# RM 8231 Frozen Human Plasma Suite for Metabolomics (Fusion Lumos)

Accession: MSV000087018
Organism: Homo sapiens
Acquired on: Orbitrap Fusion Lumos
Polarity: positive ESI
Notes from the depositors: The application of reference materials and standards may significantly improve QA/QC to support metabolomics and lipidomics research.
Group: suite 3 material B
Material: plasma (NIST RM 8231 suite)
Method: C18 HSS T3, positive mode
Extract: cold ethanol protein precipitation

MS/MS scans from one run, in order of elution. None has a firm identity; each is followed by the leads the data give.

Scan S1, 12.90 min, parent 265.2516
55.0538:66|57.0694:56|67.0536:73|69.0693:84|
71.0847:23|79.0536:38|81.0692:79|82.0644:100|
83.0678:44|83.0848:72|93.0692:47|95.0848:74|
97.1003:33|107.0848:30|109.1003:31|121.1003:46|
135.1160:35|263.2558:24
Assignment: Composition C18H33O+; not identified further. Confidence 1.00.
Peak formulas, by exact mass: 55.0538 = C4H7+ | 57.0694 = C4H9+ | 67.0536 = C5H7+ | 69.0693 = C5H9+ | 71.0847 = C5H11+ | 79.0536 = C6H7+ | 81.0692 = C6H9+ | 83.0848 = C6H11+ | 93.0692 = C7H9+ | 95.0848 = C7H11+ | 97.1003 = C7H13+ | 107.0848 = C8H11+ | 109.1003 = C8H13+ | 121.1003 = C9H13+ | 135.1160 = C10H15+

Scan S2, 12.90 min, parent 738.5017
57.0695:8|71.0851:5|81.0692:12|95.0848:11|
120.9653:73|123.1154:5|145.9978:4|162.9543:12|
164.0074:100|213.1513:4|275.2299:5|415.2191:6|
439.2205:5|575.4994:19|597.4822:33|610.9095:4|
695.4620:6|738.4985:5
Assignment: Ion C39H74NNaO8P+, likely [M+Na]+ of C39H74NO8P; structure open. Confidence 0.88.
Peak formulas, by exact mass: 57.0695 = C4H9+ | 71.0851 = C5H11+ | 81.0692 = C6H9+ | 95.0848 = C7H11+ | 123.1154 = C9H15+ | 164.0074 = C2H8NNaO4P+ | 415.2191 = C19H37NaO6P+ | 575.4994 = C37H67O4+ | 738.4985 = C39H74NNaO8P+ (precursor)

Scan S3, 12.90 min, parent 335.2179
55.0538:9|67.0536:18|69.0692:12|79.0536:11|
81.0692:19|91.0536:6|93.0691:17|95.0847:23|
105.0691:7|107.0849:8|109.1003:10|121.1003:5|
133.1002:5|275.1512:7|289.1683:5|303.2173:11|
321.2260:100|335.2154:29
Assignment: Ion formula probably C18H32NaO4+. This scan alone may not settle the call.
